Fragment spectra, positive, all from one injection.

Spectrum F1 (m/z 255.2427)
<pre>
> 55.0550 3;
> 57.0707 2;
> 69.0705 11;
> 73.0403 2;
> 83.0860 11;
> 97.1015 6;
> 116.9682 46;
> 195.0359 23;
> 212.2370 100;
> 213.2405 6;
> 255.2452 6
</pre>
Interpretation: Neutral losses: HNCO to 212.2370. Fragments with one fitting formula: 97.1015 C7H13+, 83.0860 C6H11+, 69.0705 C5H9+. RT = 260 s

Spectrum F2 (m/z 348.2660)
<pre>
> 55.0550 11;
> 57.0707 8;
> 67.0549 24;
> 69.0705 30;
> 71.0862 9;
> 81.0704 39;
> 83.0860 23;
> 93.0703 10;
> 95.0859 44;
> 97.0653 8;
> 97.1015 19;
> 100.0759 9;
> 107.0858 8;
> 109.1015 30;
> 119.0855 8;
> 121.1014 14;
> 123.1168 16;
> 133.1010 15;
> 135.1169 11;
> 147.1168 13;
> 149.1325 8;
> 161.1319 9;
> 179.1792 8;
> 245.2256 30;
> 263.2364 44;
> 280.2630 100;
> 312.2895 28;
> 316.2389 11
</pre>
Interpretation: Neutral losses: HCl to 312.2895. Fragments with one fitting formula: 149.1325 C11H17+, 147.1168 C11H15+, 135.1169 C10H15+, 133.1010 C10H13+, 123.1168 C9H15+, 121.1014 C9H13+, 119.0855 C9H11+, 109.1015 C8H13+, 107.0858 C8H11+, 100.0759 C5H10NO+, 97.1015 C7H13+, 97.0653 C6H9O+, 95.0859 C7H11+, 93.0703 C7H9+, 83.0860 C6H11+, 81.0704 C6H9+, 71.0862 C5H11+, 69.0705 C5H9+, 67.0549 C5H7+. RT = 260 s

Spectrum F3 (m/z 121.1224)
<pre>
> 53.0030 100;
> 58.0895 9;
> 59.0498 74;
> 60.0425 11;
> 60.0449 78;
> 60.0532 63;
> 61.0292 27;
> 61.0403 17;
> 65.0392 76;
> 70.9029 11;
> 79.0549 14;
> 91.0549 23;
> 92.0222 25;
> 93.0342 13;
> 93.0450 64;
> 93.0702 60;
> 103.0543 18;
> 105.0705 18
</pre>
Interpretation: Unassigned. RT = 259 s

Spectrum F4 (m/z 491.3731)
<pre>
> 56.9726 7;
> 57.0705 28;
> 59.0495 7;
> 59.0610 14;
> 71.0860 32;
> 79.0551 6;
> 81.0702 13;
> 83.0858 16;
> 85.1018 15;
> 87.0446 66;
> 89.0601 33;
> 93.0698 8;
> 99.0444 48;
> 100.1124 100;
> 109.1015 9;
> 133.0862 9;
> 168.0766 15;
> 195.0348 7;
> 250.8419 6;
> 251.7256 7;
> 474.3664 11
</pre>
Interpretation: Best ion formula, uncertain: C30H51O5+. Confidence 0.69. RT = 255 s.
Peak formulas, by exact mass: m/z 57.0705 C4H9+; m/z 59.0495 C3H7O+; m/z 71.0860 C5H11+; m/z 79.0551 C6H7+; m/z 81.0702 C6H9+; m/z 83.0858 C6H11+; m/z 85.1018 C6H13+; m/z 87.0446 C4H7O2+; m/z 93.0698 C7H9+; m/z 99.0444 C5H7O2+; m/z 109.1015 C8H13+

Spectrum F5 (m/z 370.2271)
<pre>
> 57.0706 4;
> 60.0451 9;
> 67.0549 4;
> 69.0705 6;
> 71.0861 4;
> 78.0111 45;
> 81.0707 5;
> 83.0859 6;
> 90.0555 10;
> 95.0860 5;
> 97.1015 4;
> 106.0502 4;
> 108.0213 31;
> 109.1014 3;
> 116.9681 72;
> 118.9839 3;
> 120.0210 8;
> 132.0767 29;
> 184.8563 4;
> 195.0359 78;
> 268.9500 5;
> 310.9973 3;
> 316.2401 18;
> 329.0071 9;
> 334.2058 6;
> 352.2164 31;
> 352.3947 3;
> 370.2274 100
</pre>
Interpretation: Fragments with one fitting formula: 95.0860 C7H11+, 90.0555 C3H8NO2+, 83.0859 C6H11+, 69.0705 C5H9+, 67.0549 C5H7+, 60.0451 C2H6NO+, 57.0706 C4H9+. RT = 254 s

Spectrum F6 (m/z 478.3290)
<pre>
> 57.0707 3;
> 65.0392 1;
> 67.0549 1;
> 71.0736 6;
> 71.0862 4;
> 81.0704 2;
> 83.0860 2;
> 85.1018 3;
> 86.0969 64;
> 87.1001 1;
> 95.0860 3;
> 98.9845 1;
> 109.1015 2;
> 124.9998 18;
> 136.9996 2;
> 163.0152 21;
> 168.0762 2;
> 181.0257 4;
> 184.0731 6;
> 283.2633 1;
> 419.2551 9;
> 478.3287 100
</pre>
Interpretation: Probably LPC 16:0, C24H50NO7P, as [M+H-H2O]+. Confidence 0.82. RT = 259 s.
Peak formulas, by exact mass: m/z 57.0707 C4H9+; m/z 71.0862 C5H11+; m/z 85.1018 C6H13+; m/z 86.0969 C5H12N+; m/z 95.0860 C7H11+; m/z 124.9998 C2H6O4P+; m/z 163.0152 C5H8O4P+; m/z 181.0257 C5H10O5P+; m/z 184.0731 C5H15NO4P+; m/z 478.3287 C24H49NO6P+ precursor

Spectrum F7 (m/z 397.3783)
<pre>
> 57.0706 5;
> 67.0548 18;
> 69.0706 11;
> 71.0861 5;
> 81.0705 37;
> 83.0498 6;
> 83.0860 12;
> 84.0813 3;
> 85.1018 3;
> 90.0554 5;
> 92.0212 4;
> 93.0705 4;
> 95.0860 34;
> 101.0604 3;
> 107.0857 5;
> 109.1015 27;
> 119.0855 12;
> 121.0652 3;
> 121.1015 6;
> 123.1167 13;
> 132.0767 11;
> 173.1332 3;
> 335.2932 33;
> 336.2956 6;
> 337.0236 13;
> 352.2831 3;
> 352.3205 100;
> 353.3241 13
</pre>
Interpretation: Best ion formula, uncertain: C24H49N2O2+. Another ion of the same compound would help confirm this. RT = 255 s

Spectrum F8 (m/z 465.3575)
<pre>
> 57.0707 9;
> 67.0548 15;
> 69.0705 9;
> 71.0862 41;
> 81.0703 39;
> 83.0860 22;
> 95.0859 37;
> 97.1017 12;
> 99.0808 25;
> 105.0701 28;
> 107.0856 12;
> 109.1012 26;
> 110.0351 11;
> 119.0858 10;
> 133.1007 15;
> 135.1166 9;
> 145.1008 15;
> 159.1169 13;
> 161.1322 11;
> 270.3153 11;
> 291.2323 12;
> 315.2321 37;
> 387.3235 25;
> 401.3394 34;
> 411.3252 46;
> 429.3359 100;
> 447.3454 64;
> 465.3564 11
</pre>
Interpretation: Ion formula C28H49O5+; adduct and structure open. Confidence 0.92. RT = 254 s.
Peak formulas, by exact mass: m/z 57.0707 C4H9+; m/z 67.0548 C5H7+; m/z 69.0705 C5H9+; m/z 71.0862 C5H11+; m/z 81.0703 C6H9+; m/z 83.0860 C6H11+; m/z 95.0859 C7H11+; m/z 97.1017 C7H13+; m/z 99.0808 C6H11O+; m/z 105.0701 C8H9+; m/z 107.0856 C8H11+; m/z 109.1012 C8H13+; m/z 119.0858 C9H11+; m/z 133.1007 C10H13+; m/z 135.1166 C10H15+; m/z 145.1008 C11H13+; m/z 159.1169 C12H15+; m/z 161.1322 C12H17+; m/z 291.2323 C19H31O2+; m/z 465.3564 C28H49O5+ precursor

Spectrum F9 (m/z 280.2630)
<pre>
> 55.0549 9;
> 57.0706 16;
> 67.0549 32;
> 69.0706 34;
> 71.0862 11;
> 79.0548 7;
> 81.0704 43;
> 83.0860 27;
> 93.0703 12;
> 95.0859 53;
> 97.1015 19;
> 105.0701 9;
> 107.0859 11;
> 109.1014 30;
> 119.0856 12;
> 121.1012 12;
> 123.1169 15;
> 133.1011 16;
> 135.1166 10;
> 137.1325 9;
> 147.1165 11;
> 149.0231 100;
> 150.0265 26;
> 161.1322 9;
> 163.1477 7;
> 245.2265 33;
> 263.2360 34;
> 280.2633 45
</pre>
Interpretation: Ion formula C18H34NO+; adduct and structure open. Confidence 0.96. RT = 258 s.
Peak formulas, by exact mass: m/z 55.0549 C4H7+; m/z 57.0706 C4H9+; m/z 67.0549 C5H7+; m/z 69.0706 C5H9+; m/z 71.0862 C5H11+; m/z 79.0548 C6H7+; m/z 81.0704 C6H9+; m/z 83.0860 C6H11+; m/z 93.0703 C7H9+; m/z 95.0859 C7H11+; m/z 97.1015 C7H13+; m/z 105.0701 C8H9+; m/z 107.0859 C8H11+; m/z 109.1014 C8H13+; m/z 119.0856 C9H11+; m/z 121.1012 C9H13+; m/z 123.1169 C9H15+; m/z 133.1011 C10H13+; m/z 135.1166 C10H15+; m/z 137.1325 C10H17+; m/z 147.1165 C11H15+; m/z 163.1477 C12H19+; m/z 245.2265 C18H29+ (H2O + NH3 lost); m/z 280.2633 C18H34NO+ precursor

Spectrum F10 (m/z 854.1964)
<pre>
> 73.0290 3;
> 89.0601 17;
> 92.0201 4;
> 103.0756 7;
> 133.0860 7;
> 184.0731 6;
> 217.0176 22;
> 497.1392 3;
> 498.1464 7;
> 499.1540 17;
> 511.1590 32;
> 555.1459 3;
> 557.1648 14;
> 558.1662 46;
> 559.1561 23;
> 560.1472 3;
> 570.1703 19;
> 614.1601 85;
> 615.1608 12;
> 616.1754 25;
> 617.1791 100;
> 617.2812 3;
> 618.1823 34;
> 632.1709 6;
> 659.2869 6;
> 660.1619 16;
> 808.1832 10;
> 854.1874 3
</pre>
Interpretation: Fragments with one fitting formula: 133.0860 C6H13O3+, 103.0756 C5H11O2+, 89.0601 C4H9O2+. RT = 257 s

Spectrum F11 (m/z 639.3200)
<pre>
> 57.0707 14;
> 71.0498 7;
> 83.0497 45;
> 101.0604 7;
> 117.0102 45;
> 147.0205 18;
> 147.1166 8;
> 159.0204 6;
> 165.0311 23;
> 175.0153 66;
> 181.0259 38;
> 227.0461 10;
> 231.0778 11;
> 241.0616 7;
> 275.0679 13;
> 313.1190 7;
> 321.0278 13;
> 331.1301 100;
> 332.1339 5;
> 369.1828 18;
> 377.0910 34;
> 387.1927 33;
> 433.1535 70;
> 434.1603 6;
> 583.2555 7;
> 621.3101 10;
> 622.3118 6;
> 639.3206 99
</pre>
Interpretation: Neutral losses: H2O to 621.3101. Fragments with one fitting formula: 101.0604 C5H9O2+, 83.0497 C5H7O+, 71.0498 C4H7O+. RT = 261 s

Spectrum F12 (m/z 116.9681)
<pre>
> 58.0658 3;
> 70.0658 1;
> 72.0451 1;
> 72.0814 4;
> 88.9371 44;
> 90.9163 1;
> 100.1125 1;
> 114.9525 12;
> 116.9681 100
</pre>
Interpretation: Likely inorganic or metal-containing ion. Confidence 0.80. RT = 255 s

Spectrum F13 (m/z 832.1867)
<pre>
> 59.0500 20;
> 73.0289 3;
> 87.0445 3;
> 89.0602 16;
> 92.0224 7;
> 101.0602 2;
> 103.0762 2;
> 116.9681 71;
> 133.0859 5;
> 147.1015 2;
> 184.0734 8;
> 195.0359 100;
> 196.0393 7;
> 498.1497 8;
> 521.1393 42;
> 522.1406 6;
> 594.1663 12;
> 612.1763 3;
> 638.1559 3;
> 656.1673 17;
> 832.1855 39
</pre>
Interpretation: Fragments with one fitting formula: 133.0859 C6H13O3+, 89.0602 C4H9O2+. RT = 257 s

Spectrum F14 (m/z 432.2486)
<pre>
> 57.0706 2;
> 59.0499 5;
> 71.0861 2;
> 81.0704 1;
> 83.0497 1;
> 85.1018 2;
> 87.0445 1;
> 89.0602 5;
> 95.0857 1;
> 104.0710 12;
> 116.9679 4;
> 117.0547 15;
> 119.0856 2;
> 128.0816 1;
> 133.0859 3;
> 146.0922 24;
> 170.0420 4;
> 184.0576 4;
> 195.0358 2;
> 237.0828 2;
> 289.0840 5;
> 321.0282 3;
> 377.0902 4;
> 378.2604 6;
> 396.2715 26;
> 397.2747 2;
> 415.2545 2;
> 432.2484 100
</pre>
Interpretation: Fragments with one fitting formula: 133.0859 C6H13O3+, 119.0856 C9H11+, 117.0547 C5H9O3+, 104.0710 C4H10NO2+, 89.0602 C4H9O2+, 85.1018 C6H13+, 71.0861 C5H11+. RT = 260 s

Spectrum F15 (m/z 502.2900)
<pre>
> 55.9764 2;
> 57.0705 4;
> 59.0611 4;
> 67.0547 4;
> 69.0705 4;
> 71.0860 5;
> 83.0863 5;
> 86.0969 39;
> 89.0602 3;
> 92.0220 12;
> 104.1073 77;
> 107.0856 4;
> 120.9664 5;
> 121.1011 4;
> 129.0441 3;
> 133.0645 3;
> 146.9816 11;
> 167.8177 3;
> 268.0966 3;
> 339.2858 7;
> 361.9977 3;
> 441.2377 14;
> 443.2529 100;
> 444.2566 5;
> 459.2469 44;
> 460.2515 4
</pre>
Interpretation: Ion formula C23H46NNaO7P+; adduct and structure open. RT = 257 s

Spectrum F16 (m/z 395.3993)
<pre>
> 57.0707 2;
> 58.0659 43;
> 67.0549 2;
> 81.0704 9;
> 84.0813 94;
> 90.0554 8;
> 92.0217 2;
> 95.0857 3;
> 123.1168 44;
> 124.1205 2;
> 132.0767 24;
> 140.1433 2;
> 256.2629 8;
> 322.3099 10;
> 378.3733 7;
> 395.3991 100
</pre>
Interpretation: Likely N-(2,2,6,6-tetramethylpiperidin-4-yl)hexadecanamide, CCCCCCCCCCCCCCCC(=O)NC1CC(C)(C)NC(C)(C)C1 or a close isomer (C25H50N2O, [M+H]+). Confidence 0.70. RT = 261 s.
Peak formulas, by exact mass: m/z 58.0659 C3H8N+; m/z 81.0704 C6H9+; m/z 84.0813 C5H10N+; m/z 123.1168 C9H15+; m/z 378.3733 C25H48NO+ (NH3 lost); m/z 395.3991 C25H51N2O+ precursor
Possible structures for C25H50N2O [M+H]+ (probability): N-(2,2,6,6-tetramethylpiperidin-4-yl)hexadecanamide, CCCCCCCCCCCCCCCC(=O)NC1CC(C)(C)NC(C)(C)C1 70%; other 30%

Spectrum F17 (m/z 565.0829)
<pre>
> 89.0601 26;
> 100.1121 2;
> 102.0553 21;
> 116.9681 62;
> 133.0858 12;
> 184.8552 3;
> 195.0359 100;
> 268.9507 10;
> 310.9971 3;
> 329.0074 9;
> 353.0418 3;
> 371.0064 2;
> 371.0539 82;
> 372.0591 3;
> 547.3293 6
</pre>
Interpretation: Fragments with one fitting formula: 133.0858 C6H13O3+, 102.0553 C4H8NO2+, 89.0601 C4H9O2+. RT = 263 s

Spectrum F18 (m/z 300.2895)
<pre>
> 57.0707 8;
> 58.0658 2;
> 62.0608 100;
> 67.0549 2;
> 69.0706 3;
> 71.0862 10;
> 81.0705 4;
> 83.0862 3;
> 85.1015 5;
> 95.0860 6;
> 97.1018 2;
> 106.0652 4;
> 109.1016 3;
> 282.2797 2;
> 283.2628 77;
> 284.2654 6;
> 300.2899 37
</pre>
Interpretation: Tentatively Palmitoylethanolamide, CCCCCCCCCCCCCCCC(=O)NCCO or a related isomer (C18H37NO2, [M+H]+). Confidence 0.54. RT = 262 s.
Peak formulas, by exact mass: m/z 57.0707 C4H9+; m/z 62.0608 C2H8NO+; m/z 71.0862 C5H11+; m/z 81.0705 C6H9+; m/z 85.1015 C6H13+; m/z 95.0860 C7H11+; m/z 300.2899 C18H38NO2+ precursor
Possible structures for C18H37NO2 [M+H]+ (probability): Palmitoylethanolamide, CCCCCCCCCCCCCCCC(=O)NCCO 54%; other 46%

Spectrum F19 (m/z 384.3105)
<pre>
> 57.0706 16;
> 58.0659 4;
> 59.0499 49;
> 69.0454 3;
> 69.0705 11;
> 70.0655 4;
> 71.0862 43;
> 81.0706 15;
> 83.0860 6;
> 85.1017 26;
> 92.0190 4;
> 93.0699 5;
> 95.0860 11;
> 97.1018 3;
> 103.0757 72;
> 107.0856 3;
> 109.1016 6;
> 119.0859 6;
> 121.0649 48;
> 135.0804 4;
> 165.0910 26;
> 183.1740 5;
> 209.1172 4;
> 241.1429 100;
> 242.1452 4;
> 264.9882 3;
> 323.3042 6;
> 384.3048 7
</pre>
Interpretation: Ion C22H42NO4+, likely [M+NH4]+ of C22H38O4; structure open. Confidence 0.98. RT = 263 s.
Peak formulas, by exact mass: m/z 57.0706 C4H9+; m/z 59.0499 C3H7O+; m/z 69.0705 C5H9+; m/z 71.0862 C5H11+; m/z 81.0706 C6H9+; m/z 83.0860 C6H11+; m/z 85.1017 C6H13+; m/z 93.0699 C7H9+; m/z 95.0860 C7H11+; m/z 103.0757 C5H11O2+; m/z 109.1016 C8H13+; m/z 119.0859 C9H11+; m/z 121.0649 C8H9O+; m/z 165.0910 C10H13O2+; m/z 183.1740 C12H23O+
Possible structures for C22H38O4 [M+NH4]+ (probability): CCCCCCC(C)(C)c1ccc(OCCOCCOCCOC)cc1 (in silico) 13%; other 87%

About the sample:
Organism: Homo sapiens
Instrument: Q-Exactive MS
Study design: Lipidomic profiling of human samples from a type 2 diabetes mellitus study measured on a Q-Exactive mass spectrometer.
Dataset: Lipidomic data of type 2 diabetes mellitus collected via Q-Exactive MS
Tags: metabolomics
Repository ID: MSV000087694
